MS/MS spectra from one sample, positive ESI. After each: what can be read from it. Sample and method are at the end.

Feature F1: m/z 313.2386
79.0560;48.4 81.0718;100.0 83.0506;39.7 [C5H7O+] 83.0882;45.4 91.0552;25.2 [C7H7+] 92.0547;32.9 93.0714;59.3 [C7H9+] 95.0865;31.9 [C7H11+]
105.0455;20.4 105.0709;25.8 [C8H9+] 107.0869;28.6 [C8H11+] 109.1011;20.4 [C8H13+] 141.1301;42.3 153.1281;32.9 [C10H17O+] 156.0755;23.0 163.1119;25.4 [C11H15O+]
277.2141;48.4 [C18H29O2+ (loss of 2 H2O)] 295.2285;54.2 [C18H31O3+ (loss of H2O)]
Best ion formula, uncertain: C18H33O4+. Likely class: Fatty Acyls. RT 180 s.

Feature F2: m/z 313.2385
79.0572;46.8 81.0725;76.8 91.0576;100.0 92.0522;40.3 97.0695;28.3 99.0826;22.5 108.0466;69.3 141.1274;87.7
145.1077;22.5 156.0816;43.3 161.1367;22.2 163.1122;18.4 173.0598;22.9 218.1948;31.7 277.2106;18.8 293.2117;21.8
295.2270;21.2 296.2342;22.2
Best ion formula, uncertain: C18H33O4+. A better scan would help confirm this. Much of the strong signal is not assigned to this ion. RT 181 s.

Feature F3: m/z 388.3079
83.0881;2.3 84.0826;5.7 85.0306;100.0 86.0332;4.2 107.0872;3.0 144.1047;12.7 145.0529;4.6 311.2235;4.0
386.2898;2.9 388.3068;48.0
Ion formula C21H42NO5+; adduct and structure open. A better scan would help confirm this. Much of the strong signal is not assigned to this ion. RT 182 s.

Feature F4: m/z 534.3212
79.0571;4.3 81.0697;2.5 86.0985;67.9 87.0979;3.2 89.0618;2.5 91.0569;4.9 98.9862;8.6 104.1088;30.9
105.1122;2.5 123.0845;2.4 125.0010;28.4 [C2H6O4P+] 143.0122;3.3 184.0755;100.0 [C12H10NO+] 185.0814;3.9 277.2240;2.6 500.3108;2.2
518.3249;9.5 534.3183;13.4 [C26H49NO8P+ precursor]
Tentatively the lipid PC 18:2 (C26H48NO8P, [M+H]+). RT 182 s.

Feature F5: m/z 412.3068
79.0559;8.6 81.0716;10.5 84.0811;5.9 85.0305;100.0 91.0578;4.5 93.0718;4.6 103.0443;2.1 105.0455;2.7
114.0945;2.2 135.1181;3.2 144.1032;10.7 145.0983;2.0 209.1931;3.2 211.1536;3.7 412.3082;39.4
Ion formula C23H42NO5+; adduct and structure open. A better scan would help confirm this. Much of the strong signal is not assigned to this ion. RT 183 s.

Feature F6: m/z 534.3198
79.0579;5.4 81.0247;2.9 85.9422;2.1 86.0986;50.0 87.0735;2.7 87.1017;5.7 98.9865;8.5 104.1085;42.2 [C5H14NO+]
125.0017;54.2 166.0636;4.9 [C5H13NO3P+] 184.0749;100.0 185.0742;4.6 187.0805;2.3 219.1010;2.4 249.2197;2.3 258.1163;2.3
518.3179;2.3 534.3188;21.1 [C26H49NO8P+ precursor]
Tentatively the lipid PC 18:2 (C26H48NO8P, [M+H]+). RT 184 s.

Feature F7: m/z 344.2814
81.0748;7.2 84.0844;6.7 85.0301;100.0 [C4H5O2+] 91.0570;10.4 109.0697;7.3 117.0723;4.8 128.9870;4.4 129.0737;5.4
141.0745;3.6 144.0966;5.1 149.0996;3.8 181.1093;3.5 183.0889;3.3 225.1086;3.4 245.1606;4.0 285.2106;5.9
296.2294;4.8 344.2821;16.1 [C19H38NO4+ precursor]
Best ion formula, uncertain: C19H38NO4+. Likely class: Fatty Acyls. RT 185 s.

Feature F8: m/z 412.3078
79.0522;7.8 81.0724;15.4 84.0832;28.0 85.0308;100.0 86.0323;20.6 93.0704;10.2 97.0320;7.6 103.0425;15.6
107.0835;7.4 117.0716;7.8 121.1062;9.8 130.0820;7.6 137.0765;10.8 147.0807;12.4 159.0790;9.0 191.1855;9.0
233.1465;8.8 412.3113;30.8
Best ion formula, uncertain: C23H42NO5+. A better scan would help confirm this. Much of the strong signal is not assigned to this ion. RT 185 s.

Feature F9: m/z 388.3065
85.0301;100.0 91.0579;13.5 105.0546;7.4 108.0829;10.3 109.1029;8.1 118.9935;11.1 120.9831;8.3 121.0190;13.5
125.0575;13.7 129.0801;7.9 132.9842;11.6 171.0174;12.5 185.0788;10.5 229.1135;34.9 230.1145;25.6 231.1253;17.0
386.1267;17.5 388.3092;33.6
Best ion formula, uncertain: C21H42NO5+. RT 186 s.

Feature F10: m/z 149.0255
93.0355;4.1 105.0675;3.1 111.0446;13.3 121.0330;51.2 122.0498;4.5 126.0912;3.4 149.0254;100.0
Tentative formulas, best first: C5H9O3S+ (49% of fragment height). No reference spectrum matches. RT 187 s.

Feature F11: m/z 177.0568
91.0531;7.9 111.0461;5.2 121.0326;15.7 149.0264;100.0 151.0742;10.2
Losses from the precursor: C2H4 to 149.0264. Tentative formulas, best first: C7H13O3S+ (75% of fragment height). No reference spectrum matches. RT 189 s.

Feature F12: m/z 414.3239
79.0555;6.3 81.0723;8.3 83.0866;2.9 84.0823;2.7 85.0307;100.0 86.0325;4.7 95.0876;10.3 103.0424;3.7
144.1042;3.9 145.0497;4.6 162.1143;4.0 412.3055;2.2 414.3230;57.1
Best ion formula, uncertain: C23H44NO5+. This ion alone may not settle the call. Much of the strong signal is not assigned to this ion. RT 189 s.

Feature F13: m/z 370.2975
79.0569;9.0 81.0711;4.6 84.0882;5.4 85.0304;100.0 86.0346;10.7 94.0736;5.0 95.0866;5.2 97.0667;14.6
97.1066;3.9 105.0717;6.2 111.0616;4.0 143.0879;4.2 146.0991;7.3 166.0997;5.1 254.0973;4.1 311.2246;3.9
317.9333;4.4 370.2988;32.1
Best ion formula, uncertain: C21H40NO4+. Much of the strong signal is not assigned to this ion. RT 190 s.

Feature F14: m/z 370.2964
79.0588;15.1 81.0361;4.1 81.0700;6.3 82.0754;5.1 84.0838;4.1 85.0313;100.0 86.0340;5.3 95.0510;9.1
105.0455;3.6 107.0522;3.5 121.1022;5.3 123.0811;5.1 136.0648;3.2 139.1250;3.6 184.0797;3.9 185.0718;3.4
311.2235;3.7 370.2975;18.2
Ion formula C21H40NO4+; adduct and structure open. Much of the strong signal is not assigned to this ion. RT 190 s.

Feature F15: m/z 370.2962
81.0736;9.5 84.0761;9.5 85.0297;100.0 [C4H5O2+] 93.0706;9.3 [C7H9+] 95.0800;8.4 109.1068;13.0 111.0467;13.9 119.0841;9.5 [C9H11+]
121.0682;8.9 135.0444;9.1 [C8H7O2+] 172.0014;8.6 175.1242;8.0 188.9989;8.0 245.1262;9.5 280.2283;8.4 [C17H30NO2+ (loss of C4H10O2)] 329.0661;9.3
355.2016;9.8 370.3011;27.1
Best ion formula, uncertain: C21H40NO4+. RT 193 s.

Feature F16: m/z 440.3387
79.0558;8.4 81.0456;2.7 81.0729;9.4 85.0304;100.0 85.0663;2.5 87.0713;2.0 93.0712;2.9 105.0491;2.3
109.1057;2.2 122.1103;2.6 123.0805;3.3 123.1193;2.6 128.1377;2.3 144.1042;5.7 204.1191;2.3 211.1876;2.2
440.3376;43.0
Ion formula C25H46NO5+; adduct and structure open. A better scan would help confirm this. Much of the strong signal is not assigned to this ion. RT 193 s.

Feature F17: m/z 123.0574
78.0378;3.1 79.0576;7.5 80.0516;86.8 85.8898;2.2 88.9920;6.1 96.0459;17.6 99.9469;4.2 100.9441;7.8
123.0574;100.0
Losses from the precursor: HCN to 96.0459, HNCO to 80.0516. Low-mass fragments fit 96.0459 C5H6NO+. No confident formula. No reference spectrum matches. RT 195 s.

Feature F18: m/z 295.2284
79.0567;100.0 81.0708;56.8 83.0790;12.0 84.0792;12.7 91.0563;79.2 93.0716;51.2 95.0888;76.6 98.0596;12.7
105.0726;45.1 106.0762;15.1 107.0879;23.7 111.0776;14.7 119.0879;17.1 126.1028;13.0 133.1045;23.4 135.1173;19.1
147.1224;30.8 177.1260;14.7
Low-mass fragments fit 135.1173 C10H15+, 93.0716 C7H9+, 81.0708 C6H9+. No confident formula. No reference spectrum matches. RT 197 s.

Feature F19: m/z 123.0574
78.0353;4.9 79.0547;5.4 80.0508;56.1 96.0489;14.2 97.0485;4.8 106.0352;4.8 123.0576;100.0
Losses from the precursor: HNCO to 80.0508. Low-mass fragments fit 80.0508 C5H6N+, 79.0547 C6H7+. No confident formula. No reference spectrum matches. RT 198 s.

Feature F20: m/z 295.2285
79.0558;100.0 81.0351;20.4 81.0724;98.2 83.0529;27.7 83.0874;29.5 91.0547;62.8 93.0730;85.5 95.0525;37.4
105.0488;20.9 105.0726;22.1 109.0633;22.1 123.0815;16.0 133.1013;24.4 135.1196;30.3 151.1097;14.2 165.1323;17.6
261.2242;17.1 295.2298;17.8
Ion formula C18H31O3+; adduct and structure open. A better scan would help confirm this. Much of the strong signal is not assigned to this ion. RT 199 s.

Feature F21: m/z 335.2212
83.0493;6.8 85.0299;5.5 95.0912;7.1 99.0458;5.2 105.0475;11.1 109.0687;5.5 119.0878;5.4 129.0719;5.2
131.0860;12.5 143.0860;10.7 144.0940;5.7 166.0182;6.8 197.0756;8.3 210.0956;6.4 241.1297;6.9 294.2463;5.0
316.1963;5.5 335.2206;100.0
Best ion formula, uncertain: C18H32NaO4+. This ion alone may not settle the call. RT 200 s.

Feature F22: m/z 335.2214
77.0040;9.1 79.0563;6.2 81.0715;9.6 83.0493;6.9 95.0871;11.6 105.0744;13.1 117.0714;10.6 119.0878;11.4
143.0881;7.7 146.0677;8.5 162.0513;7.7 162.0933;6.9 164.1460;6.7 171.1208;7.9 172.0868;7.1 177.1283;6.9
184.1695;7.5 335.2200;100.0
Best ion formula, uncertain: C20H31O4+. RT 201 s.

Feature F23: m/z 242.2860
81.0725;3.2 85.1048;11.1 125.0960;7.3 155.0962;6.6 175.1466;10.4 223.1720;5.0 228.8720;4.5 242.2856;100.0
Best ion formula, uncertain: C16H36N+. A better scan would help confirm this. RT 205 s.

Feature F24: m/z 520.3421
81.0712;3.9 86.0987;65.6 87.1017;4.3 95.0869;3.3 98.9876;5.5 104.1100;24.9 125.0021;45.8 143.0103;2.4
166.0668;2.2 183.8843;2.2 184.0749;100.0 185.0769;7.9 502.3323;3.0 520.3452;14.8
Ion C26H51NO7P+, likely [M]+ of C26H51NO7P; structure open. Likely class: Glycerophospholipids. A better scan would help confirm this. RT 206 s.

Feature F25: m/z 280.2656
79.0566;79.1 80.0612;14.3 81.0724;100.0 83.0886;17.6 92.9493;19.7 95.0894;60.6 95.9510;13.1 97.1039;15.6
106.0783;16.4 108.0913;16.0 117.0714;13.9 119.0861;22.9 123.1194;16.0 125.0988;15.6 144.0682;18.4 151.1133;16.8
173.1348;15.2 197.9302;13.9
Ion formula C18H34NO+; adduct and structure open. A better scan would help confirm this. Much of the strong signal is not assigned to this ion. RT 207 s.

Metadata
Mass spectrometer: maXis
Sample metadata: run type: pooled QC
Dataset: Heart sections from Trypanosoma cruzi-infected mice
